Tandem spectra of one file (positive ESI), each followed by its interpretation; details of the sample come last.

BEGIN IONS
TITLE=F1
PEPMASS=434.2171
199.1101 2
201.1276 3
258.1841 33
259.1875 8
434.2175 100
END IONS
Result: Tentatively dextrorphan O-glucuronide, CN1CCC23CCCCC2C1Cc1ccc(OC2OC(C(=O)O)C(O)C(O)C2O)cc13 or a related isomer (C23H31NO7, [M+H]+). Class: Morphinans. Confidence 0.68. Eluted at 2.1 min.
Candidates for C23H31NO7 [M+H]+, with the chance of each: dextrorphan O-glucuronide, CN1CCC23CCCCC2C1Cc1ccc(OC2OC(C(=O)O)C(O)C(O)C2O)cc13: 0.68; C[N+]1(C2OC(C(=O)[O-])C(O)C(O)C2O)CCC23CCCCC2C1Cc1ccc(O)cc13 (in silico): 0.03; other: 0.29
Assigned peaks: 199.1101 = C14H15O+; 201.1276 = C14H17O+; 258.1841 = C17H24NO+; 434.2175 = precursor

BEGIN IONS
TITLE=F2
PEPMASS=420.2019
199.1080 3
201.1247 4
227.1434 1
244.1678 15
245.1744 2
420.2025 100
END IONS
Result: Tentatively O=C(O)C1OC(Oc2ccc3c(c2)C24CCCCC2C(C3)NCC4)C(O)C(O)C1O or a related isomer (C22H29NO7, [M+H]+). Class: Morphinans. Confidence 0.68. Eluted at 2.2 min.
Candidates for C22H29NO7 [M+H]+, with the chance of each: O=C(O)C1OC(Oc2ccc3c(c2)C24CCCCC2C(C3)NCC4)C(O)C(O)C1O: 0.68; O=C(O)C1OC(Oc2ccc3c(c2)C24CCNC(CC2)CC4CC3)C(O)C(O)C1O: 0.04; other: 0.28
Assigned peaks: 201.1247 = C14H17O+; 227.1434 = C16H19O+; 244.1678 = C16H22NO+; 245.1744 = C13H25O4+; 420.2025 = precursor

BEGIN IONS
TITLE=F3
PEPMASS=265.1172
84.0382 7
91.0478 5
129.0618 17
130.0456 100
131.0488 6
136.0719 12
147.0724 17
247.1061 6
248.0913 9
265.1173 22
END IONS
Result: Best structure, with high confidence: Phenylacetylglutamine, NC(=O)CCC(NC(=O)Cc1ccccc1)C(=O)O (C13H16N2O4, [M+H]+). Some main peaks are unassigned, so the spectrum may be mixed. Eluted at 2.2 min.

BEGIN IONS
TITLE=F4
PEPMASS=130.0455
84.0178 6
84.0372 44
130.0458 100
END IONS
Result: Tentative composition C6H6F2N+. This scan alone may not settle the call. Confidence 0.80. Eluted at 2.2 min.

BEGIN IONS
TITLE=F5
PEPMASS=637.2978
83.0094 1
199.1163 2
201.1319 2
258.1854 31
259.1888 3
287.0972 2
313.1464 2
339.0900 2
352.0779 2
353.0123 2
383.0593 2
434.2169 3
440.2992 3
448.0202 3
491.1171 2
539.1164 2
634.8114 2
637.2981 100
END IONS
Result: C31H45N2O12+; most likely C31H44N2O12 as [M+H]+. No structure assigned. Class: Morphinans. This scan alone may not settle the call. Confidence 0.92. Eluted at 2.2 min.
Assigned peaks: 258.1854 = C17H24NO+; 287.0972 = C9H19O10+; 313.1464 = C12H25O9+; 353.0123 = C14H9O11+; 383.0593 = C16H15O11+; 434.2169 = C23H32NO7+; 637.2981 = precursor

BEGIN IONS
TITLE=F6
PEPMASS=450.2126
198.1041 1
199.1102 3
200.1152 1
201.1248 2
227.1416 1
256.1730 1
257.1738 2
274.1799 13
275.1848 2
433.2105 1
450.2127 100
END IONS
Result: C23H32NO8+; most likely C23H31NO8 as [M+H]+. No structure assigned. Confidence 0.82. Eluted at 2.2 min.
Candidates for C23H31NO8 [M+H]+, with the chance of each: C[N+]1([O-])CCC23CCCCC2C1Cc1ccc(OC2OC(C(=O)O)C(O)C(O)C2O)cc13 (in silico): 0.11; CN1CCC23CCCCC2C1C(O)c1ccc(OC2OC(C(=O)O)C(O)C(O)C2O)cc13: 0.11; other: 0.78
Assigned peaks: 199.1102 = C14H15O+; 201.1248 = C14H17O+; 227.1416 = C16H19O+; 257.1738 = C14H25O4+; 274.1799 = C17H24NO2+; 450.2127 = precursor

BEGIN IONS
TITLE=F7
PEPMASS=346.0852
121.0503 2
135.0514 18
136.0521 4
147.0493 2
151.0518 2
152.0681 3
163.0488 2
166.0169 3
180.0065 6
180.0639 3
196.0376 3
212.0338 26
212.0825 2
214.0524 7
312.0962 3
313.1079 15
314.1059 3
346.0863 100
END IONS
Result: C16H16N3O4S+; most likely C16H15N3O4S as [M+H]+. No structure assigned. Class: Benzimidazoles. This scan alone may not settle the call. Confidence 0.92. Eluted at 2.2 min.
Candidates for C16H15N3O4S [M+H]+, with the chance of each: COc1c(C(=O)O)cnc(CSc2nc3ccc(O)cc3[nH]2)c1C (in silico): 0.17; other: 0.83
Assigned peaks: 121.0503 = C4H9O4+; 163.0488 = C8H7N2O2+; 166.0169 = C4H8NO4S+; 180.0639 = C9H10NO3+; 214.0524 = C9H12NO3S+; 312.0962 = C16H14N3O4+ (H2S lost); 346.0863 = precursor

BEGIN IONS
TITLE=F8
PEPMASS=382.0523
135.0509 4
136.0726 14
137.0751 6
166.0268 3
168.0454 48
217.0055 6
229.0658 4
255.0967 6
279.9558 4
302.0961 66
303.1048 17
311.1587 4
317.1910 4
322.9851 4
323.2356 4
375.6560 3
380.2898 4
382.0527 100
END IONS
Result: C15H16N3O5S2+; most likely C15H15N3O5S2 as [M+H]+. No structure assigned. Confidence 0.78. Eluted at 2.2 min.
Candidates for C15H15N3O5S2 [M+H]+, with the chance of each: COc1ccnc(CSc2nc3c(OS(=O)(=O)O)cccc3[nH]2)c1C (in silico): 0.15; COc1ccnc(CSc2nc3ccc(OS(=O)(=O)O)cc3[nH]2)c1C (in silico): 0.04; other: 0.81
Assigned peaks: 302.0961 = C15H16N3O2S+ (SO3 lost); 382.0527 = precursor

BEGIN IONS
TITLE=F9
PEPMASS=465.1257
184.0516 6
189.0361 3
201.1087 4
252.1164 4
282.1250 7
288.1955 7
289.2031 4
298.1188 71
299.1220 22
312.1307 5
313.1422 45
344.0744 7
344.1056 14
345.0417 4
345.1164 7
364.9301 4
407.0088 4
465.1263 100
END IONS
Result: Formula candidates: C20H25N4O5S2+ 0.10. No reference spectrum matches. Eluted at 2.3 min.

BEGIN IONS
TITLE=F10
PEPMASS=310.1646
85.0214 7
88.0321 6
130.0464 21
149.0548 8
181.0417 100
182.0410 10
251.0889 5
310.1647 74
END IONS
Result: The ion is C16H24NO5+. This scan alone may not settle the call. Some main peaks are unassigned, so the spectrum may be mixed. Eluted at 2.3 min.

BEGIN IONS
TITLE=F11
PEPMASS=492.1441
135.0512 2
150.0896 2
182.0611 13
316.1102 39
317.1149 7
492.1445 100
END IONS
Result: Tentative composition C22H26N3O8S+. Confidence 0.70. Eluted at 2.3 min.
Candidates for C22H25N3O8S [M+H]+, with the chance of each: COc1c(C)cnc(CSc2nc3ccc(OC4OC(C(=O)O)C(O)C(O)C4O)cc3[nH]2)c1C (in silico): 0.17; other: 0.83
Assigned peaks: 150.0896 = C9H12NO+; 316.1102 = C16H18N3O2S+; 492.1445 = precursor

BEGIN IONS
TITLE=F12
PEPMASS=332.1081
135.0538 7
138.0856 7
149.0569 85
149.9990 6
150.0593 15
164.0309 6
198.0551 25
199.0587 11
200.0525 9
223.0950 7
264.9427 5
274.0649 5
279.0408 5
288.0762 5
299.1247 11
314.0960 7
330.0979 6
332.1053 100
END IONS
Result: [M+H]+ of C16H17N3O3S; best candidate, uncertain: COc1c(C)cnc(CS(=O)c2nc3ccc(O)cc3[nH]2)c1C. This scan alone may not settle the call. Confidence 0.62. Eluted at 2.3 min.
Candidates for C16H17N3O3S [M+H]+, with the chance of each: COc1c(C)cnc(CS(=O)c2nc3ccc(O)cc3[nH]2)c1C: 0.62; other: 0.38
Assigned peaks: 135.0538 = C7H7N2O+; 149.9990 = C7H4NOS+; 198.0551 = C12H8NO2+; 200.0525 = C12H10NS+; 274.0649 = C13H12N3O2S+ (C3H6O lost); 288.0762 = C14H14N3O2S+ (C2H4O lost); 314.0960 = C16H16N3O2S+ (H2O lost); 332.1053 = precursor

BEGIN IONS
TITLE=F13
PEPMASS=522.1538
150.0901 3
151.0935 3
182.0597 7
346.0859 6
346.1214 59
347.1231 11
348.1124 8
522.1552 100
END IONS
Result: C23H28N3O9S+; most likely C23H27N3O9S as [M+H]+. No structure assigned. Class: Organooxygen compounds. Confidence 0.73. Eluted at 2.3 min.
Assigned peaks: 150.0901 = C9H12NO+; 346.1214 = C17H20N3O3S+; 522.1552 = precursor

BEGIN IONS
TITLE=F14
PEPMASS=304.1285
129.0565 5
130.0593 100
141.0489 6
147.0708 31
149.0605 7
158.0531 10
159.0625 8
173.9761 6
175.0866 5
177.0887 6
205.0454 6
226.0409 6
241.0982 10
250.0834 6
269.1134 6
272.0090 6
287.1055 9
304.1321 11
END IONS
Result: [M+H]+ of C15H17N3O4; best candidate, uncertain: indol-3-ylacetylglutamine, NC(=O)CCC(NC(=O)Cc1c[nH]c2ccccc12)C(=O)O. Class: Carboxylic acids and derivatives. Confidence 0.61. Eluted at 2.3 min.
Candidates for C15H17N3O4 [M+H]+, with the chance of each: indol-3-ylacetylglutamine, NC(=O)CCC(NC(=O)Cc1c[nH]c2ccccc12)C(=O)O: 0.61; NC(=O)CCC(NC(=O)Cc1cc2ccccc2[nH]1)C(=O)O: 0.05; other: 0.34
Assigned peaks: 130.0593 = C4H8N3O2+; 149.0605 = C9H9O2+; 175.0866 = C10H11N2O+; 241.0982 = C14H13N2O2+ (CH5NO2 lost); 250.0834 = C11H12N3O4+ (C4H6 lost)

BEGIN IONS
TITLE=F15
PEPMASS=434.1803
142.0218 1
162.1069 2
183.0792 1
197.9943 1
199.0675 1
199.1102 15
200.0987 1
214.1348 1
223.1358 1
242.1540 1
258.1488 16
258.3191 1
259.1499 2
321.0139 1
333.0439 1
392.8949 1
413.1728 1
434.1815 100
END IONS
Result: Precursor loses C6H8O6 to 258.1488. Formula: undetermined. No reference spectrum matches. Eluted at 2.4 min.

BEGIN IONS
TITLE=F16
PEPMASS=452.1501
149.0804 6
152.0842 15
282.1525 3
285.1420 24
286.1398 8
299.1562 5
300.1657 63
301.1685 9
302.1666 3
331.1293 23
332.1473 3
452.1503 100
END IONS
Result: Formula candidates: C20H26N3O7S+ 0.09. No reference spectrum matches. Eluted at 2.4 min.

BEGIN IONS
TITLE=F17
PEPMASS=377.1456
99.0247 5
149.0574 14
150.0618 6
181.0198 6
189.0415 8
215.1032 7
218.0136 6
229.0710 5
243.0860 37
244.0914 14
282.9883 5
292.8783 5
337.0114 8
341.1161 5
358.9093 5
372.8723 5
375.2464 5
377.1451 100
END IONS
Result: [M+H]+ of C17H20N4O6; best candidate, uncertain: Riboflavin, Cc1cc2nc3c(=O)[nH]c(=O)nc-3n(CC(O)C(O)C(O)CO)c2cc1C. Confidence 0.64. Eluted at 2.4 min.
Candidates for C17H20N4O6 [M+H]+, with the chance of each: Riboflavin, Cc1cc2nc3c(=O)[nH]c(=O)nc-3n(CC(O)C(O)C(O)CO)c2cc1C: 0.64; other: 0.36
Assigned peaks: 215.1032 = C9H15N2O4+; 377.1451 = precursor

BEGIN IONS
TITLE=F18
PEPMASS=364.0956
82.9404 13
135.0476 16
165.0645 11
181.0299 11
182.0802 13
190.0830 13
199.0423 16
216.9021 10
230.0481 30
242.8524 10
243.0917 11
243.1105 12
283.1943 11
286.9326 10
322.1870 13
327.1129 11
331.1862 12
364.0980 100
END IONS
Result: Tentative composition C16H18N3O5S+. Confidence 0.60. Eluted at 2.4 min.
Candidates for C16H17N3O5S [M+H]+, with the chance of each: CC(CCc1ccc2c(c1)OCO2)=NN=C1NC(=O)CC(C(=O)O)S1: 0.40; metcamifen, CNC(=O)Nc1ccc(S(=O)(=O)NC(=O)c2ccccc2OC)cc1: 0.04; other: 0.56
Assigned peaks: 135.0476 = C5H11O2S+; 165.0645 = C8H9N2O2+; 181.0299 = C9H9O2S+; 182.0802 = C9H12NO3+; 199.0423 = C9H11O3S+; 230.0481 = C9H12NO4S+; 243.1105 = C14H15N2O2+; 364.0980 = precursor

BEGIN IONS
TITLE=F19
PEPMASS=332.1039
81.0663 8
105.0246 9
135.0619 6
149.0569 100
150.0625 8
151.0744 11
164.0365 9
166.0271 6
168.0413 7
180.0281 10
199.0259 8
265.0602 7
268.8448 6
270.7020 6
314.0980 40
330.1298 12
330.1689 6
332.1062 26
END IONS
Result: [M+H]+ of C16H17N3O3S; best candidate, uncertain: COc1c(C)cnc(CS(=O)c2nc3ccc(O)cc3[nH]2)c1C. This scan alone may not settle the call. Confidence 0.63. Eluted at 2.4 min.
Candidates for C16H17N3O3S [M+H]+, with the chance of each: COc1c(C)cnc(CS(=O)c2nc3ccc(O)cc3[nH]2)c1C: 0.63; other: 0.37
Assigned peaks: 151.0744 = C9H11O2+; 164.0365 = C5H10NO3S+; 265.0602 = C12H13N2O3S+ (C4H5N lost); 332.1062 = precursor

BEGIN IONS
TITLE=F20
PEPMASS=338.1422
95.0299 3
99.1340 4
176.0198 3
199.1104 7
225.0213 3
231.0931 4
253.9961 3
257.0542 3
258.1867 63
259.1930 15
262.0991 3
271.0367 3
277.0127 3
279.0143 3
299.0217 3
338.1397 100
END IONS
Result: C17H24NO4S+; most likely C17H23NO4S as [M+H]+. No structure assigned. This scan alone may not settle the call. Confidence 0.90. Eluted at 2.4 min.
Candidates for C17H23NO4S [M+H]+, with the chance of each: CN1CCC23CCCCC2C1Cc1ccc(OS(=O)(=O)O)cc13 (in silico): 0.13; other: 0.87
Assigned peaks: 199.1104 = C14H15O+; 225.0213 = C10H9O4S+; 258.1867 = C17H24NO+ (SO3 lost); 338.1397 = precursor

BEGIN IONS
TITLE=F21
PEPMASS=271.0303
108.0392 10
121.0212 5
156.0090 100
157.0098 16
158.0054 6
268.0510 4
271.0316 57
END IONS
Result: [M+H]+ of C9H10N4O2S2, probably sulfamethizole, Cc1nnc(NS(=O)(=O)c2ccc(N)cc2)s1. This scan alone may not settle the call. Confidence 0.76. Eluted at 2.4 min.
Candidates for C9H10N4O2S2 [M+H]+, with the chance of each: sulfamethizole, Cc1nnc(NS(=O)(=O)c2ccc(N)cc2)s1: 0.76; other: 0.24

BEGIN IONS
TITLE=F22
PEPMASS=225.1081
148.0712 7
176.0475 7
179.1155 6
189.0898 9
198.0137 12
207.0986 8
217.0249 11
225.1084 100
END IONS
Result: The ion is C10H18NaO4+. This ion alone may not settle the call. Eluted at 2.5 min.

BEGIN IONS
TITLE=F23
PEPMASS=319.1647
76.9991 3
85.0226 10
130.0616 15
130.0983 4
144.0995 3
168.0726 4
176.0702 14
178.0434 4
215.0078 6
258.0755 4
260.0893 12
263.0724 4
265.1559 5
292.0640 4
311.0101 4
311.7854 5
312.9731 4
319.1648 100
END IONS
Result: Tentative composition C17H23N2O4+. This scan alone may not settle the call. Eluted at 2.5 min.

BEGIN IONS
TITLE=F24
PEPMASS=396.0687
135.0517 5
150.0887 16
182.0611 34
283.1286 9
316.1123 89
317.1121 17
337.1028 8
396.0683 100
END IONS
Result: C16H18N3O5S2+; most likely C16H17N3O5S2 as [M+H]+. No structure assigned. Confidence 0.83. Eluted at 2.5 min.
Candidates for C16H17N3O5S2 [M+H]+, with the chance of each: COc1c(C)cnc(CSc2nc3ccc(OS(=O)(=O)O)cc3[nH]2)c1C (in silico): 0.18; other: 0.82
Assigned peaks: 316.1123 = C16H18N3O2S+ (SO3 lost); 317.1121 = C16H17N2O5+ (HNS2 lost); 396.0683 = precursor

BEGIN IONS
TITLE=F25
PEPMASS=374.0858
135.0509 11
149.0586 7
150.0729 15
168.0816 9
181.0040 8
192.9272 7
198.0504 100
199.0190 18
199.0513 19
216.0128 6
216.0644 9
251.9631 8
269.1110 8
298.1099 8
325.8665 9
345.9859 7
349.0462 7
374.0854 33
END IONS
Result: Precursor loses C6H8O6 to 198.0504. Formula: undetermined. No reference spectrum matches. Eluted at 2.5 min.

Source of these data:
Organism: Homo sapiens
MS platform: maXis
Run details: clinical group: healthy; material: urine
Title: DrugMetabolism
Tags: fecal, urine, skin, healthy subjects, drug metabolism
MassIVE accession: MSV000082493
